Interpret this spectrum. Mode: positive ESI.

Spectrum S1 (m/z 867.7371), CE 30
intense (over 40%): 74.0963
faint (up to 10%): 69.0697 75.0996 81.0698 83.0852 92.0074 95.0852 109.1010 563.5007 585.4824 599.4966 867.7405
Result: Best ion formula, uncertain: C54H100NaO6+. A better scan would help confirm this. Much of the strong signal is not assigned to this ion. The spectrum may be mixed. Observed at 1557 s.

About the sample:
Species: Mus musculus
Instrument: Thermo Q Exactive Orbitrap
Genotype: wild type
Strain: 3T3-L1
Material: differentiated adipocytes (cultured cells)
Time: 96 h
Dose: 100 uM
Treatment: even-chain fatty acid mix (FA 16:0, FA 16:1(9Z))
Title: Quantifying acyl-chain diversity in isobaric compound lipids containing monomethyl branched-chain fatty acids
